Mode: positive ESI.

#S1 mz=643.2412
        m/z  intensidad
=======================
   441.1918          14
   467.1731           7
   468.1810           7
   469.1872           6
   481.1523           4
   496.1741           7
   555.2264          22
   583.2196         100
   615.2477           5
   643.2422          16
Likely formula C34H34N4O9 ([M+H]+, ion C34H35N4O9+). tR 5.4 min.
Peak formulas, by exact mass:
467.1731: C27H23N4O4+
468.1810: C29H26NO5+
481.1523: C27H21N4O5+
583.2196: C32H31N4O7+ (loss of C2H4O2)
615.2477: C33H35N4O8+ (loss of CO)
643.2422: precursor

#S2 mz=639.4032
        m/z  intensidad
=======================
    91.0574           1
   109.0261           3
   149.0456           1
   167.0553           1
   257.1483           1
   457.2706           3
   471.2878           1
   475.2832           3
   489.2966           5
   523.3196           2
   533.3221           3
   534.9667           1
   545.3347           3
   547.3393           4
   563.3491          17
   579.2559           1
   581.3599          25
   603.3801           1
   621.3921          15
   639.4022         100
Likely formula C40H56O5 ([M+Na]+, ion C40H56NaO5+). This ion alone may not settle the call. tR 5.4 min.
Peak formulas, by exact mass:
109.0261: C4H6NaO2+
149.0456: C5H9O5+
457.2706: C29H38NaO3+
471.2878: C30H40NaO3+
489.2966: C30H42NaO4+
523.3196: C34H44NaO3+
533.3221: C32H46NaO5+
547.3393: C33H48NaO5+ (loss of C7H8)
563.3491: C37H48NaO3+ (loss of C3H8O2)
581.3599: C37H50NaO4+ (loss of C3H6O)
621.3921: C40H54NaO4+ (loss of H2O)
639.4022: precursor

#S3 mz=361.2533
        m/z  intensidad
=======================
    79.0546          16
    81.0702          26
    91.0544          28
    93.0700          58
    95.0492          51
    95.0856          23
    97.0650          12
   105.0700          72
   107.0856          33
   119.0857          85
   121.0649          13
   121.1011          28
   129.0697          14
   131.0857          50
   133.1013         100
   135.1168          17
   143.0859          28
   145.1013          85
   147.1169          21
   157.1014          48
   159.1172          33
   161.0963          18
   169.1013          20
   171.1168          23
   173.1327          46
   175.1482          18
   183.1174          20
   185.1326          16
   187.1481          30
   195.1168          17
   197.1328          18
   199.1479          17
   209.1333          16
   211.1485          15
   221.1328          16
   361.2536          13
Formula candidates: C26H33O+, score 0.89; C18H37N2O3S+, score 0.09. Assuming C26H33O+: peaks explained: 221.1328 C17H17+, 211.1485 C16H19+, 209.1333 C16H17+, 199.1479 C15H19+, 197.1328 C15H17+, 195.1168 C15H15+, 187.1481 C14H19+, 185.1326 C14H17+, 183.1174 C14H15+, 175.1482 C13H19+, 173.1327 C13H17+, 171.1168 C13H15+, 169.1013 C13H13+, 161.0963 C11H13O+, 159.1172 C12H15+, 157.1014 C12H13+, 147.1169 C11H15+, 145.1013 C11H13+, 143.0859 C11H11+, 135.1168 C10H15+, 133.1013 C10H13+, 131.0857 C10H11+, 129.0697 C10H9+, 121.1011 C9H13+, 121.0649 C8H9O+, 119.0857 C9H11+, 107.0856 C8H11+, 105.0700 C8H9+, 97.0650 C6H9O+, 95.0856 C7H11+, 95.0492 C6H7O+, 93.0700 C7H9+, 91.0544 C7H7+, 81.0702 C6H9+, 79.0546 C6H7+. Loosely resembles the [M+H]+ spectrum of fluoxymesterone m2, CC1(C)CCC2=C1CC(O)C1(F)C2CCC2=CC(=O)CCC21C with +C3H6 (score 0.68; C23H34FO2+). tR 5.4 min.

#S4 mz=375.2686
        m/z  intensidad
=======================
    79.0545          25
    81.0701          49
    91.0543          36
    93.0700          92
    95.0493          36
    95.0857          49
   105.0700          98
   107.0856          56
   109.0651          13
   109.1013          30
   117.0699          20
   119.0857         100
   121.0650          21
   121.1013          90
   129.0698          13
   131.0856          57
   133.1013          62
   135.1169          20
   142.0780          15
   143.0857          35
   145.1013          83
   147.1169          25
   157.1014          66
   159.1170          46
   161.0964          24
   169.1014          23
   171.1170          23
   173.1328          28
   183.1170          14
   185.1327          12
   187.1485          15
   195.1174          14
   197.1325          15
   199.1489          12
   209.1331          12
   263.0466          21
Ion formula probably C27H35O+. tR 5.5 min.
Structure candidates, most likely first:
3-hydroxy-10'-apo-alpha-carotenal, CC(C=CC=O)=CC=CC=C(C)C=CC=C(C)C=CC1C(C)=CC(O)CC1(C)C as [M+H-H2O]+, p=13%
CC(C=CC=O)=CC=CC=C(C)C=CC=C(C)C=CC1C(C)=CC=CC1(C)C as [M+H]+ (in silico), p=9%
none of these, p=78%
Peak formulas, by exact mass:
79.0545: C6H7+
81.0701: C6H9+
91.0543: C7H7+
93.0700: C7H9+
95.0493: C6H7O+
95.0857: C7H11+
105.0700: C8H9+
107.0856: C8H11+
109.0651: C7H9O+
109.1013: C8H13+
117.0699: C9H9+
119.0857: C9H11+
121.0650: C8H9O+
121.1013: C9H13+
129.0698: C10H9+
131.0856: C10H11+
133.1013: C10H13+
135.1169: C10H15+
142.0780: C11H10+•
143.0857: C11H11+
145.1013: C11H13+
147.1169: C11H15+
157.1014: C12H13+
159.1170: C12H15+
161.0964: C11H13O+
169.1014: C13H13+
171.1170: C13H15+
173.1328: C13H17+
183.1170: C14H15+
185.1327: C14H17+
187.1485: C14H19+
195.1174: C15H15+
197.1325: C15H17+
199.1489: C15H19+
209.1331: C16H17+

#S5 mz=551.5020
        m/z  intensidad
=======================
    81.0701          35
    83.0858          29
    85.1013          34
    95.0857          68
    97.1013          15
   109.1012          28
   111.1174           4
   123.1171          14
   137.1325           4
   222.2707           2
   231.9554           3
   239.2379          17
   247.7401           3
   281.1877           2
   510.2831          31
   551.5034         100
Ion formula probably C35H67O4+. This scan alone may not settle the call. tR 5.5 min.
Peak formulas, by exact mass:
81.0701: C6H9+
83.0858: C6H11+
85.1013: C6H13+
95.0857: C7H11+
97.1013: C7H13+
109.1012: C8H13+
111.1174: C8H15+
123.1171: C9H15+
137.1325: C10H17+
239.2379: C16H31O+
551.5034: precursor

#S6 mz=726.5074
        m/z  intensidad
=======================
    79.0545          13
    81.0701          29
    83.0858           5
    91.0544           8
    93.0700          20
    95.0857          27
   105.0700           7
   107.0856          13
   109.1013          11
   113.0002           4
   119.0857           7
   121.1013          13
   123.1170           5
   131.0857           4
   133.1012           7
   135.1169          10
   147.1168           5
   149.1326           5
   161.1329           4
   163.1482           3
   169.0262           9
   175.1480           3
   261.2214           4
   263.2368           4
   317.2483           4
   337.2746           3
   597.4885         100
[M+NH4]+ of C40H69O8P; a weak lead is CCC=CCC=CCC=CCCCCCCCC(=O)OC(COC(=O)CCCCCCCC=CCC=CCCCCC)COP(=O)(O)OC or something close to it. Class: Glycerophospholipids. tR 5.5 min.
Structure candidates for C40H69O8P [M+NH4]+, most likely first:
CCC=CCC=CCC=CCCCCCCCC(=O)OC(COC(=O)CCCCCCCC=CCC=CCCCCC)COP(=O)(O)OC, p=66%
CCC=CCC=CCC=CCCCCCCCCCC(=O)OC(COC(=O)CCCCCCCC=CCC=CCCC)COP(=O)(O)OC, p=4%
none of these, p=30%
Peak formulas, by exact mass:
79.0545: C6H7+
81.0701: C6H9+
83.0858: C6H11+
91.0544: C7H7+
93.0700: C7H9+
95.0857: C7H11+
105.0700: C8H9+
107.0856: C8H11+
109.1013: C8H13+
113.0002: CH6O4P+
119.0857: C9H11+
121.1013: C9H13+
123.1170: C9H15+
131.0857: C10H11+
133.1012: C10H13+
135.1169: C10H15+
147.1168: C11H15+
149.1326: C11H17+
161.1329: C12H17+
169.0262: C4H10O5P+

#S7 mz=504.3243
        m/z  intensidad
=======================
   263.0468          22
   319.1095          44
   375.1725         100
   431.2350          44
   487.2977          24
[M+NH4]+ of C29H43O4P; best candidate, uncertain: CC(C)(C)c1cc2c(c(C(C)(C)C)c1)OP(=O)(O)Oc1c(cc(C(C)(C)C)cc1C(C)(C)C)C2. tR 5.5 min.
Structure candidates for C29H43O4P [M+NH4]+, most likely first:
CC(C)(C)c1cc2c(c(C(C)(C)C)c1)OP(=O)(O)Oc1c(cc(C(C)(C)C)cc1C(C)(C)C)C2, p=63%
none of these, p=37%
Peak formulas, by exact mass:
263.0468: C13H12O4P+
319.1095: C17H20O4P+
375.1725: C21H28O4P+
431.2350: C25H36O4P+ (loss of C4H11N)
487.2977: C29H44O4P+ (loss of NH3)

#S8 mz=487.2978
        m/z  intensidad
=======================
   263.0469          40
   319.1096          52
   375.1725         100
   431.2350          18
[M+H]+ of C29H43O4P; best candidate, uncertain: CC(C)(C)c1cc2c(c(C(C)(C)C)c1)OP(=O)(O)Oc1c(cc(C(C)(C)C)cc1C(C)(C)C)C2. Class: Organic phosphoric acids and derivatives. tR 5.5 min.
Structure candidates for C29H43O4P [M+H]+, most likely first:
CC(C)(C)c1cc2c(c(C(C)(C)C)c1)OP(=O)(O)Oc1c(cc(C(C)(C)C)cc1C(C)(C)C)C2, p=54%
CC(C)(C)c1ccc2c(C(C)(C)C)c1Cc1c(C(C)(C)C)ccc(c1C(C)(C)C)OP(=O)(O)O2, p=4%
COP1(=O)Oc2c(cc(C(C)(C)C)cc2C(C)(C)C)-c2cc(C(C)(C)C)cc(C(C)(C)C)c2O1, p=4%
CC(C)(C)c1cc2c(c(C(C)(C)C)c1)Cc1c(cc(C(C)(C)C)cc1C(C)(C)C)OP(=O)(O)O2, p=4%
none of these, p=34%
Peak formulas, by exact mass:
263.0469: C13H12O4P+
319.1096: C17H20O4P+
375.1725: C21H28O4P+
431.2350: C25H36O4P+ (loss of C4H8)

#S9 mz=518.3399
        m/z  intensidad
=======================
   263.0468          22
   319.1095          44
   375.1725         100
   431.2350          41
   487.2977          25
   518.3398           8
Precursor loses CH5N to 487.2977. Formula candidates: C30H49NO4P+, score 0.39. tR 5.5 min.

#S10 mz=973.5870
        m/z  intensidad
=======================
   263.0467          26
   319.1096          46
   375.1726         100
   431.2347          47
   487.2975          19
Ion formula probably C58H87O8P2+. tR 5.5 min.
Structure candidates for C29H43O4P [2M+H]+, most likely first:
CC(C)(C)c1cc2c(c(C(C)(C)C)c1)OP(=O)(O)Oc1c(cc(C(C)(C)C)cc1C(C)(C)C)C2, p=30%
none of these, p=70%
Peak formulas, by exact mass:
263.0467: C13H12O4P+
319.1096: C17H20O4P+
375.1726: C21H28O4P+
431.2347: C25H36O4P+

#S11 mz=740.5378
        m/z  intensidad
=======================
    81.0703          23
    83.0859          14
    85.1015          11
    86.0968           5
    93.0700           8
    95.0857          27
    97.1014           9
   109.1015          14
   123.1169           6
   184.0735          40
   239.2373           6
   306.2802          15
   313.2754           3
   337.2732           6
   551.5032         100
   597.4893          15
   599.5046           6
Low-mass fragments fit 123.1169 C9H15+, 109.1015 C8H13+, 97.1014 C7H13+, 95.0857 C7H11+, 93.0700 C7H9+, 86.0968 C5H12N+, 85.1015 C6H13+, 83.0859 C6H11+, 81.0703 C6H9+. Formula candidates: C47H70N3O4+, score 0.12. tR 5.5 min.

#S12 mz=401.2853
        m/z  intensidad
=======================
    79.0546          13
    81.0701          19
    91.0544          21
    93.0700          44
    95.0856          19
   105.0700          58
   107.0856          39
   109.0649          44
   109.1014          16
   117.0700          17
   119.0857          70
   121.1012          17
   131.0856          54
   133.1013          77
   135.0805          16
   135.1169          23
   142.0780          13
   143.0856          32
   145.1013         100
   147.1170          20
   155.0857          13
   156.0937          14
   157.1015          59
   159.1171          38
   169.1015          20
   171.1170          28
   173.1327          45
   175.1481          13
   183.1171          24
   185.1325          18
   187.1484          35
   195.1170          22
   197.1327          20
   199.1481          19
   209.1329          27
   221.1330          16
Formula candidates: C29H37O+, score 0.71. Assuming C29H37O+: main product ions: 221.1330 C17H17+, 209.1329 C16H17+, 199.1481 C15H19+, 197.1327 C15H17+, 195.1170 C15H15+, 187.1484 C14H19+, 185.1325 C14H17+, 183.1171 C14H15+, 175.1481 C13H19+, 173.1327 C13H17+, 171.1170 C13H15+, 169.1015 C13H13+, 159.1171 C12H15+, 157.1015 C12H13+, 155.0857 C12H11+, 147.1170 C11H15+, 145.1013 C11H13+, 143.0856 C11H11+, 135.1169 C10H15+, 135.0805 C9H11O+, 133.1013 C10H13+, 131.0856 C10H11+, 121.1012 C9H13+, 119.0857 C9H11+, 117.0700 C9H9+, 109.1014 C8H13+, 109.0649 C7H9O+, 107.0856 C8H11+, 105.0700 C8H9+, 95.0856 C7H11+, 93.0700 C7H9+, 91.0544 C7H7+, 81.0701 C6H9+, 79.0546 C6H7+. tR 5.5 min.

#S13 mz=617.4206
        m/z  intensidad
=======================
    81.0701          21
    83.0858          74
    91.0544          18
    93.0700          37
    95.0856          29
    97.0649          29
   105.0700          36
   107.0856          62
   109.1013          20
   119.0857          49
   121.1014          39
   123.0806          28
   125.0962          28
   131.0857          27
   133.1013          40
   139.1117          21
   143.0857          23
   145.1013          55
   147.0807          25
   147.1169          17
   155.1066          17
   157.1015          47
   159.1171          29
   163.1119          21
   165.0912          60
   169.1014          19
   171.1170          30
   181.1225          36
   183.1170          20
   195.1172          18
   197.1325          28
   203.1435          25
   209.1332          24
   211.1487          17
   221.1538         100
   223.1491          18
Ion formula probably C40H57O5+. Class: Prenol lipids. tR 5.6 min.
Peak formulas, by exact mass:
81.0701: C6H9+
83.0858: C6H11+
91.0544: C7H7+
93.0700: C7H9+
95.0856: C7H11+
97.0649: C6H9O+
105.0700: C8H9+
107.0856: C8H11+
109.1013: C8H13+
119.0857: C9H11+
121.1014: C9H13+
123.0806: C8H11O+
125.0962: C8H13O+
131.0857: C10H11+
133.1013: C10H13+
139.1117: C9H15O+
143.0857: C11H11+
145.1013: C11H13+
147.0807: C10H11O+
147.1169: C11H15+
155.1066: C9H15O2+
157.1015: C12H13+
159.1171: C12H15+
163.1119: C11H15O+
165.0912: C10H13O2+
169.1014: C13H13+
171.1170: C13H15+
181.1225: C11H17O2+
183.1170: C14H15+
195.1172: C15H15+
197.1325: C15H17+
203.1435: C14H19O+
209.1332: C16H17+
211.1487: C16H19+
221.1538: C14H21O2+
223.1491: C17H19+

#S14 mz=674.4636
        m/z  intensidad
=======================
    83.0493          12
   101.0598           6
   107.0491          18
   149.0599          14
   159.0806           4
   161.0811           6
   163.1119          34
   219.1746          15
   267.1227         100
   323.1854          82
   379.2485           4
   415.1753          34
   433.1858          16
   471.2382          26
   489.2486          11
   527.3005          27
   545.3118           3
Likely CC(C)(C)c1cc(CCC(=O)OCC(CO)(CO)COC(=O)CCc2cc(C(C)(C)C)c(O)c(C(C)(C)C)c2)cc(C(C)(C)C)c1O (C39H60O8, [M+NH4]+). Class: Benzene and substituted derivatives. tR 5.6 min.
Structure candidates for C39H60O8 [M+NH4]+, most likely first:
CC(C)(C)c1cc(CCC(=O)OCC(CO)(CO)COC(=O)CCc2cc(C(C)(C)C)c(O)c(C(C)(C)C)c2)cc(C(C)(C)C)c1O, p=77%
none of these, p=23%
Peak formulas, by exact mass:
83.0493: C5H7O+
101.0598: C5H9O2+
107.0491: C7H7O+ hydroxybenzyl
149.0599: C9H9O2+
161.0811: C7H13O4+
163.1119: C11H15O+
219.1746: C15H23O+ from *Cc1cc(C(C)(C)C)c(O)c(C(C)(C)C)c1
267.1227: C14H19O5+
323.1854: C18H27O5+
433.1858: C23H29O8+
489.2486: C27H37O8+

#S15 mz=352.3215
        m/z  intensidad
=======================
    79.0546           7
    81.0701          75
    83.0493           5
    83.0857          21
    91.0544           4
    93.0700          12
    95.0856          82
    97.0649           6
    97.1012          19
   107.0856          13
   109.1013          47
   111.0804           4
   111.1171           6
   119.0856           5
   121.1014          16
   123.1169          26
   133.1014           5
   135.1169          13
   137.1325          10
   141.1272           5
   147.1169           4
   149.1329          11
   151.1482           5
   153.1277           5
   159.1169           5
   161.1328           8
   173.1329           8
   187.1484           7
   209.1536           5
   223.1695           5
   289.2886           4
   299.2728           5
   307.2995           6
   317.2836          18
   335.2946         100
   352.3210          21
Tentatively the lipid FA 22:3 (C22H38O2, [M+NH4]+). tR 5.6 min.
Peak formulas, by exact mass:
79.0546: C6H7+
81.0701: C6H9+
83.0493: C5H7O+
83.0857: C6H11+
91.0544: C7H7+
93.0700: C7H9+
95.0856: C7H11+
97.0649: C6H9O+
97.1012: C7H13+
107.0856: C8H11+
109.1013: C8H13+
111.0804: C7H11O+
111.1171: C8H15+
119.0856: C9H11+
121.1014: C9H13+
123.1169: C9H15+
133.1014: C10H13+
135.1169: C10H15+
137.1325: C10H17+
141.1272: C9H17O+
147.1169: C11H15+
149.1329: C11H17+
151.1482: C11H19+
153.1277: C10H17O+
159.1169: C12H15+
161.1328: C12H17+
173.1329: C13H17+
187.1484: C14H19+
209.1536: C13H21O2+
223.1695: C14H23O2+
289.2886: C21H37+ (loss of CH5NO2)
299.2728: C22H35+ (loss of 2 H2O + NH3)
307.2995: C21H39O+ (loss of CH3NO)
317.2836: C22H37O+ (loss of H2O + NH3)
335.2946: C22H39O2+ (loss of NH3)
352.3210: precursor

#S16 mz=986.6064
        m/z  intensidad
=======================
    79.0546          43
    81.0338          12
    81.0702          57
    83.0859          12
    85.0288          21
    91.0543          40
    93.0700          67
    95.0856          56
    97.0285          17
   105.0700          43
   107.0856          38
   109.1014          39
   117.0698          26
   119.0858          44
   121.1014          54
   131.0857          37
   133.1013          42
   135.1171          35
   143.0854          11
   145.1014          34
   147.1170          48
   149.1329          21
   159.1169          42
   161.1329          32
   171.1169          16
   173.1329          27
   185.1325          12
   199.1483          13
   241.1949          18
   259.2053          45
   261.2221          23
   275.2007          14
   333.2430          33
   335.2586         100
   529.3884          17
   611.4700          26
Low-mass fragments fit 173.1329 C13H17+, 171.1169 C13H15+, 161.1329 C12H17+, 159.1169 C12H15+, 149.1329 C11H17+, 147.1170 C11H15+, 145.1014 C11H13+, 143.0854 C11H11+, 135.1171 C10H15+, 133.1013 C10H13+, 131.0857 C10H11+, 121.1014 C9H13+, 119.0858 C9H11+, 117.0698 C9H9+, 109.1014 C8H13+, 107.0856 C8H11+, 105.0700 C8H9+, 97.0285 C5H5O2+, 95.0856 C7H11+, 93.0700 C7H9+, 91.0543 C7H7+, 85.0288 C4H5O2+, 83.0859 C6H11+, 81.0702 C6H9+, 81.0338 C5H5O+, 79.0546 C6H7+. tR 5.6 min.

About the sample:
Source: Cucumis melo (melon)
MS platform: Q Exactive
Treatment: Bacillus subtilis 3610 alone
Time: 5 days
Material: leaves
Project: bacterized leaves
